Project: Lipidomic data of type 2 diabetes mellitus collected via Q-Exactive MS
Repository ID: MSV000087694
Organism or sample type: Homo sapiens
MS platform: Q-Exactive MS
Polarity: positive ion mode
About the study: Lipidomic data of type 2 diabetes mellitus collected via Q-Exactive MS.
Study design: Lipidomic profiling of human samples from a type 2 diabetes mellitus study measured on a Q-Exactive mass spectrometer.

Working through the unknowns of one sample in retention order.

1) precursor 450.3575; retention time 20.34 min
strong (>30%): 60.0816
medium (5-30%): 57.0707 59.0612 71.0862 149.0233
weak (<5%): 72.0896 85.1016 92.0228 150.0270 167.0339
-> Tentative composition C27H48NO4+. This ion alone may not settle the call.
Peak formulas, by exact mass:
  m/z 167.0339 C8H7O4+
  m/z 149.0233 C8H5O3+
  m/z 85.1016 C6H13+
  m/z 71.0862 C5H11+
  m/z 57.0707 C4H9+

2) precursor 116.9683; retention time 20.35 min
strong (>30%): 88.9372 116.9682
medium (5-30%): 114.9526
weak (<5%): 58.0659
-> Reads as inorganic or metal-containing ion.

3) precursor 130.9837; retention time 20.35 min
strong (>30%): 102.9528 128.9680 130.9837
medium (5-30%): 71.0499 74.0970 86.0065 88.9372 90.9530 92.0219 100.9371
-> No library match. No formula scored well. Losses from the precursor: C2H4 to 102.9528, C3H6 to 88.9372.

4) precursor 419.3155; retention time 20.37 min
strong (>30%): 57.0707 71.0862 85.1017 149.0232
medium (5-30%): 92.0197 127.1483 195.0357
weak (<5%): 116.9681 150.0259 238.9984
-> Ion C26H43O4+, likely [M+H]+ of C26H42O4; structure open. Likely class: Benzene and substituted derivatives.
Possible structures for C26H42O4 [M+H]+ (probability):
  Diisononyl phthalate, CC(C)CCCCCCOC(=O)c1ccccc1C(=O)OCCCCCCC(C)C, p=0.30
  Bis(3,5,5-trimethylhexyl) phthalate, CC(CCOC(=O)c1ccccc1C(=O)OCCC(C)CC(C)(C)C)CC(C)(C)C, p=0.05
  bis(2,4-dimethylheptyl) benzene-1,2-dicarboxylate, CCCC(C)CC(C)COC(=O)c1ccccc1C(=O)OCC(C)CC(C)CCC, p=0.03
  not listed, p=0.62
Peak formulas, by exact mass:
  m/z 149.0232 C8H5O3+
  m/z 127.1483 C9H19+
  m/z 85.1017 C6H13+
  m/z 71.0862 C5H11+
  m/z 57.0707 C4H9+

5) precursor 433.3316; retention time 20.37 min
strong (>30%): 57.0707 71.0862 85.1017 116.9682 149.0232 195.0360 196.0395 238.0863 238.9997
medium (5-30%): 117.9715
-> Tentatively 1-O-decyl 2-O-(7-methyloctyl) benzene-1,2-dicarboxylate, CCCCCCCCCCOC(=O)c1ccccc1C(=O)OCCCCCCC(C)C or a related isomer (C27H44O4, [M+H]+).
Possible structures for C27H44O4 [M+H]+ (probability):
  2-O-decyl 1-O-nonyl benzene-1,2-dicarboxylate, CCCCCCCCCCOC(=O)c1ccccc1C(=O)OCCCCCCCCC, p=0.11
  CC(C)CCCCCCCOC(=O)c1ccccc1C(=O)OCCCCCCC(C)C, p=0.05
  1-O-decyl 2-O-(7-methyloctyl) benzene-1,2-dicarboxylate, CCCCCCCCCCOC(=O)c1ccccc1C(=O)OCCCCCCC(C)C, p=0.04
  not listed, p=0.80
Peak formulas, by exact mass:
  m/z 149.0232 C8H5O3+
  m/z 85.1017 C6H13+
  m/z 71.0862 C5H11+
  m/z 57.0707 C4H9+

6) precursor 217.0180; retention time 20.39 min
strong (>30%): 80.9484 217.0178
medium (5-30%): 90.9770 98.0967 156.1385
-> Reads as inorganic or metal-containing ion. This scan alone may not settle the call.

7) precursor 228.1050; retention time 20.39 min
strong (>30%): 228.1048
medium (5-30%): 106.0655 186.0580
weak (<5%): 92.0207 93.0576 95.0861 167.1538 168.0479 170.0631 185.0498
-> Tentative composition C11H18NO2S+. This spectrum alone may not be enough to confirm it.
Peak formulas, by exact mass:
  m/z 228.1048 precursor
  m/z 186.0580 C8H12NO2S+ loss of C3H6
  m/z 170.0631 C8H12NOS+ loss of C3H6O
  m/z 168.0479 C8H10NOS+ loss of C3H8O
  m/z 106.0655 C7H8N+
  m/z 95.0861 C7H11+

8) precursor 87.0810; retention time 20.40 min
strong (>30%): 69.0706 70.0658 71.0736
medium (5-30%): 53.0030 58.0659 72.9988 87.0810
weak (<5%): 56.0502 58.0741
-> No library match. No formula scored well. Losses from the precursor: H2O to 69.0706.
